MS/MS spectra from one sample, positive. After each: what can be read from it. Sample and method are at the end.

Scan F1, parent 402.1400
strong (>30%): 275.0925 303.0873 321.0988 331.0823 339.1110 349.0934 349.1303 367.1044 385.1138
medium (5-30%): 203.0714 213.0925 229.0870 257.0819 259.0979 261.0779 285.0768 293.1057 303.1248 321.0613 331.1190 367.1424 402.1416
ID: Ion C17H24NO10+, likely [M+NH4]+ of C17H20O10; structure open. RT 115 s.

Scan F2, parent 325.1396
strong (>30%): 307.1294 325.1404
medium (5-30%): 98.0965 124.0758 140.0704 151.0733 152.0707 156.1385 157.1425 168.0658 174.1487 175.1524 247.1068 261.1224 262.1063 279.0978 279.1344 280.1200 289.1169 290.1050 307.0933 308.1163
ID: Ion C15H21N2O6+, likely [M+H]+ of C15H20N2O6; structure open. RT 116 s.

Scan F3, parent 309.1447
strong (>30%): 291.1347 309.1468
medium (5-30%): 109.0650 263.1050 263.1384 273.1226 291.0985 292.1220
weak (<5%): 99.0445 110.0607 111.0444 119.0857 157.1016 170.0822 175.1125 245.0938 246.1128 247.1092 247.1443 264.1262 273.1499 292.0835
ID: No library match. No formula scored well. Mass differences fit H2O to 291.1347, 2 H2O to 273.1226, CH2O2 to 263.1384. Low-mass fragments fit 157.1016 C12H13+, 119.0857 C9H11+, 111.0444 C6H7O2+, 109.0650 C7H9O+, 99.0445 C5H7O2+. RT 117 s.

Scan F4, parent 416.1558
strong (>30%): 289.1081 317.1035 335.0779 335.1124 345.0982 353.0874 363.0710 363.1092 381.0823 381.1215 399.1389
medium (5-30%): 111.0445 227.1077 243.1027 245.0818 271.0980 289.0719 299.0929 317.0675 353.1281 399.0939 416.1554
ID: Ion C18H26NO10+, likely [M+NH4]+ of C18H22O10; structure open. RT 118 s.

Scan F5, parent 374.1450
strong (>30%): 275.0918 [C15H15O5+ loss of CH9NO4] 293.0663 [C14H13O7+ loss of C2H11NO2] 293.1030 [C15H17O6+ loss of CH7NO3] 303.0871 [C16H15O6+ loss of H9NO3] 321.0976 [C16H17O7+ loss of 2 H2O + NH3] 339.0714 339.1088 357.1183 [C16H21O9+ loss of NH3]
medium (5-30%): 185.0965 [C13H13O+] 203.1064 [C13H15O2+] 229.0869 [C14H13O3+] 231.1016 [C14H15O3+] 233.0809 [C13H13O4+] 247.0961 [C14H15O4+] 257.0809 [C15H13O4+] 265.1081 [C14H17O5+] 311.0756 [C14H15O8+ loss of C2H9NO] 311.1139 321.0606 321.1343 339.1450 357.0792
ID: Ion C16H24NO9+, likely [M+NH4]+ of C16H20O9; structure open. Estimated probability 0.98. RT 119 s.

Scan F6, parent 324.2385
strong (>30%): 156.1385 [C9H18NO+] 174.1490 [C9H20NO2+] 324.2384 [precursor]
medium (5-30%): 98.0965 [C6H12N+] 114.0916 [C6H12NO+] 138.1277 [C9H16N+] 200.1645 218.1752 [C11H24NO3+] 262.2017 [C13H28NO4+ loss of C2H6O2] 306.0999 306.2286 [C15H32NO5+ loss of H2O] 307.1275
weak (<5%): 81.0700 [C6H9+] 96.0809 [C6H10N+] 116.1071 [C6H14NO+] 160.1332 [C8H18NO2+] 204.1597 [C10H22NO3+] 262.1065 279.0972 279.1334 289.1146 306.1445
ID: Ion C15H34NO6+, likely [M+H]+ of C15H33NO6; structure open. Estimated probability 0.89. RT 120 s.

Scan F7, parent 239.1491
strong (>30%): 89.0598 [C4H9O2+] 133.0860 [C6H13O3+]
medium (5-30%): 95.0494 [C6H7O+] 105.0337 [C7H5O+] 163.0755
weak (<5%): 99.0441 109.0650 123.0806 126.0915 138.0660 147.1172 151.0761 151.0968 [C6H15O4+ loss of C4H8O2] 161.0966 175.1109 177.1140 179.1058 193.0995 203.1057 221.0932 221.1184 221.1300
ID: Tentatively pentaethylene glycol, OCCOCCOCCOCCOCCO (C10H22O6, [M+H]+). Estimated probability 0.59. RT 124 s.
Ranked candidates for C10H22O6 [M+H]+: 0.59 pentaethylene glycol, OCCOCCOCCOCCOCCO; 0.41 none of these

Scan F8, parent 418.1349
strong (>30%): 111.0441 [C6H7O2+] 129.0546 [C6H9O3+] 147.0653 [C6H11O4+] 201.1120 [C10H17O4+] 319.0817 [C16H15O7+ loss of CH9NO4] 337.0919 [C16H17O8+ loss of CH7NO3] 355.1033 [C16H19O9+ loss of CH5NO2] 365.0867 [C17H17O9+ loss of 2 H2O + NH3] 365.1244 383.0949 401.2178
medium (5-30%): 101.0596 [C5H9O2+] 183.1019 [C10H15O3+] 245.0818 [C14H13O4+] 273.0779 291.0866 [C15H15O6+] 301.0709 [C16H13O6+] 301.1075 319.1182 347.0756 [C17H15O8+ loss of H9NO3] 347.1137 383.1441
ID: Ion C17H24NO11+, likely [M+NH4]+ of C17H20O11; structure open. Estimated probability 0.89. RT 125 s.

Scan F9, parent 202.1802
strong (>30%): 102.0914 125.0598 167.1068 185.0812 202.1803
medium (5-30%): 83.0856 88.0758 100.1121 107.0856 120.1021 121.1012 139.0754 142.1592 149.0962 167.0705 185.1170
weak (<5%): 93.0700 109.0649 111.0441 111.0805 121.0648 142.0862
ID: Ion formula C11H24NO2+; adduct and structure open. Much of the strong signal is not assigned to this ion. RT 127 s.

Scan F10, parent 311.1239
strong (>30%): 293.1132 [C14H17N2O5+ loss of H2O] 311.1240 [precursor]
medium (5-30%): 110.0603 [C6H8NO+] 124.0760 [C7H10NO+] 135.0805 [C9H11O+] 136.0757 [C8H10NO+] 204.1021 [C12H14NO2+] 206.1178 [C12H16NO2+] 220.0974 [C12H14NO3+ loss of C2H5NO3] 222.1129 [C12H16NO3+ loss of C2H3NO3] 247.1079 [C13H15N2O3+ loss of CH2O2 + H2O] 248.0908 249.1241 [C13H17N2O3+ loss of CH2O3] 251.1021 [C12H15N2O4+ loss of C2H4O2] 265.1188 [C13H17N2O4+ loss of CH2O2] 266.1008 275.1021 [C14H15N2O4+ loss of 2 H2O] 275.1366 276.0867 [C14H14NO5+ loss of H2O + NH3] 293.1493 294.0948 294.1426
ID: Ion C14H19N2O6+, likely [M+H]+ of C14H18N2O6; structure open. Estimated probability 0.84. RT 128 s.

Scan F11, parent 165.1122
strong (>30%): 89.0598 [C4H9O2+ loss of C3H8O2] 103.0754 [C5H11O2+ loss of C2H6O2]
medium (5-30%): 119.0855 123.0805 133.0858 [C6H13O3+ loss of CH4O] 137.0962 147.0806
weak (<5%): 77.0599 79.0546 81.0701 91.0542 93.0700 95.0493 95.0857 105.0698 107.0493 109.0650 109.1013 121.0858 123.0554 137.0599 147.0555
ID: [M+H]+ of C7H16O4; a weak lead is Triethylene glycol monomethyl ether, COCCOCCOCCO or something close to it. Estimated probability 0.51. RT 128 s.
Ranked candidates for C7H16O4 [M+H]+: 0.10 Triethylene glycol monomethyl ether, COCCOCCOCCO; 0.90 none of these

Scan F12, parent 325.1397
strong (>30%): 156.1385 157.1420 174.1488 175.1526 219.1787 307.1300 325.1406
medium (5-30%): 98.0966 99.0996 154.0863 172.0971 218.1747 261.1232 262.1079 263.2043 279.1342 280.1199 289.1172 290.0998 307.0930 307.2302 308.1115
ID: Ion formula C15H21N2O6+; adduct and structure open. This scan alone may not settle the call. RT 129 s.

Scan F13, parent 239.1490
strong (>30%): 89.0598 [C4H9O2+] 133.0860 [C6H13O3+]
medium (5-30%): 105.0336 [C7H5O+] 163.0755
weak (<5%): 93.0697 95.0492 99.0441 107.0706 111.0806 119.0855 123.0805 126.0914 151.0765 151.0966 161.0963 175.1110 177.1127 179.1058 203.1044 221.0935 221.1297 222.1119
ID: Tentatively pentaethylene glycol, OCCOCCOCCOCCOCCO (C10H22O6, [M+H]+). Estimated probability 0.62. RT 130 s.
Ranked candidates for C10H22O6 [M+H]+: 0.62 pentaethylene glycol, OCCOCCOCCOCCOCCO; 0.38 none of these

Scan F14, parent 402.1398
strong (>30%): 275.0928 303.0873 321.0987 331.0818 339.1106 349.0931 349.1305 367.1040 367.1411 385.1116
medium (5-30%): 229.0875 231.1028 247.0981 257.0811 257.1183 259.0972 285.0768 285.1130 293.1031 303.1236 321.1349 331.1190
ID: Ion C17H24NO10+, likely [M+NH4]+ of C17H20O10; structure open. RT 134 s.

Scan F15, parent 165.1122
strong (>30%): 89.0598 [C4H9O2+ loss of C3H8O2] 103.0754 [C5H11O2+ loss of C2H6O2]
medium (5-30%): 119.0856 123.0805 137.0962 147.0807
weak (<5%): 79.0545 81.0701 91.0542 93.0699 95.0491 95.0856 105.0700 107.0855 109.0648 109.1013 123.0555 133.0858 [C6H13O3+ loss of CH4O] 137.0598 137.0709 147.0555 165.1126 [precursor]
ID: [M+H]+ of C7H16O4; a weak lead is Triethylene glycol monomethyl ether, COCCOCCOCCO or something close to it. Estimated probability 0.51. RT 134 s.
Ranked candidates for C7H16O4 [M+H]+: 0.10 Triethylene glycol monomethyl ether, COCCOCCOCCO; 0.90 none of these

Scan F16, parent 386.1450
strong (>30%): 259.0968 [C15H15O4+] 277.1085 287.0921 [C16H15O5+ loss of CH9NO4] 305.1028 [C16H17O6+ loss of CH7NO3] 323.1160 333.0976 [C17H17O7+ loss of 2 H2O + NH3] 333.1341 351.0717 351.1103 351.1456 369.1216
medium (5-30%): 215.1070 [C14H15O2+] 217.0864 [C13H13O3+] 241.0859 [C15H13O3+] 269.0809 [C16H13O4+] 287.1267 305.1396 315.0865 [C17H15O6+ loss of H9NO3] 323.0769 [C15H15O8+ loss of C2H9NO] 350.1266 368.1346 [C17H22NO8+ loss of H2O] 386.1435 [precursor]
ID: Ion formula C17H24NO9+; adduct and structure open. Estimated probability 1.00. RT 135 s.

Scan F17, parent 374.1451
strong (>30%): 247.0964 [C14H15O4+] 275.0921 [C15H15O5+ loss of CH9NO4] 293.1024 [C15H17O6+ loss of CH7NO3] 311.1144 321.0974 [C16H17O7+ loss of 2 H2O + NH3] 321.1341 339.0711 339.1088 357.1193 [C16H21O9+ loss of NH3]
medium (5-30%): 189.0911 [C12H13O2+] 201.0909 [C13H13O2+] 203.1058 [C13H15O2+] 205.0856 [C12H13O3+] 229.0869 [C14H13O3+] 231.1015 [C14H15O3+] 233.0806 [C13H13O4+] 257.0819 [C15H13O4+] 275.1277 293.0659 [C14H13O7+ loss of C2H11NO2] 303.0864 [C16H15O6+ loss of H9NO3] 303.1230 311.0770 [C14H15O8+ loss of C2H9NO]
ID: Ion C16H24NO9+, likely [M+NH4]+ of C16H20O9; structure open. Estimated probability 0.99. RT 135 s.

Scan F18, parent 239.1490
strong (>30%): 89.0598 [C4H9O2+] 133.0860 [C6H13O3+]
medium (5-30%): 105.0336 [C7H5O+] 163.0754
weak (<5%): 93.0702 95.0492 99.0441 105.0700 107.0704 109.0650 119.0857 123.0807 126.0915 151.0968 175.1108 177.1128 179.1060 193.1002 195.1247 203.1069 221.0933 221.1288
ID: Tentatively pentaethylene glycol, OCCOCCOCCOCCOCCO (C10H22O6, [M+H]+). Estimated probability 0.62. RT 136 s.
Ranked candidates for C10H22O6 [M+H]+: 0.62 pentaethylene glycol, OCCOCCOCCOCCOCCO; 0.38 none of these

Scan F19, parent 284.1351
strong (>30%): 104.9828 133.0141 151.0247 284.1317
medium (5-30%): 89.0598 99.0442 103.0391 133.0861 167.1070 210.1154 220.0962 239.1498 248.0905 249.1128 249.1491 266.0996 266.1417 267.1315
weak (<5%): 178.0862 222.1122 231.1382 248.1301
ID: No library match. No formula scored well. Low-mass fragments fit 133.0861 C6H13O3+, 103.0391 C4H7O3+, 89.0598 C4H9O2+. Commonly read as 133.0861 (polyethylene glycol unit), 89.0598 (polyethylene glycol unit), though other structures fit. RT 136 s.

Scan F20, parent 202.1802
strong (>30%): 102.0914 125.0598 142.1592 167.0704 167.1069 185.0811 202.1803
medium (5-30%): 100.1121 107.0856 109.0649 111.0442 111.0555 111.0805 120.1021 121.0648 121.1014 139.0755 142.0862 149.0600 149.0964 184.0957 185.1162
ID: Ion formula C11H24NO2+; adduct and structure open. This scan alone may not settle the call. Much of the strong signal is not assigned to this ion. RT 140 s.

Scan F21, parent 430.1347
strong (>30%): 303.0868 [C16H15O6+] 313.1072 331.0820 [C17H15O7+ loss of CH9NO4] 331.1181 349.0923 [C17H17O8+ loss of CH7NO3] 349.1300 359.1134 367.1038 377.0858 [C18H17O9+ loss of 2 H2O + NH3] 377.1246 395.0921 395.1368 413.1001
medium (5-30%): 213.0909 [C14H13O2+] 243.1014 [C15H15O3+] 257.0811 [C15H13O4+] 259.0969 [C15H15O4+] 271.0967 [C16H15O4+] 285.0763 [C16H13O5+] 285.1118 [C17H17O4+] 303.1228 [C17H19O5+] 321.0965 [C16H17O7+]
ID: Ion C18H24NO11+, likely [M+NH4]+ of C18H20O11; structure open. Estimated probability 0.96. RT 140 s.

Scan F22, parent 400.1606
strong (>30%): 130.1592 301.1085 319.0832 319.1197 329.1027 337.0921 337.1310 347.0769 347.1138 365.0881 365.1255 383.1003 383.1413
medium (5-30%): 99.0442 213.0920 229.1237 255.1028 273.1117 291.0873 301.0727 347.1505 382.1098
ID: Ion formula C18H26NO9+; adduct and structure open. This scan alone may not settle the call. RT 144 s.

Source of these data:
Source given for the study: environmental samples
MS platform: Q Exactive
Study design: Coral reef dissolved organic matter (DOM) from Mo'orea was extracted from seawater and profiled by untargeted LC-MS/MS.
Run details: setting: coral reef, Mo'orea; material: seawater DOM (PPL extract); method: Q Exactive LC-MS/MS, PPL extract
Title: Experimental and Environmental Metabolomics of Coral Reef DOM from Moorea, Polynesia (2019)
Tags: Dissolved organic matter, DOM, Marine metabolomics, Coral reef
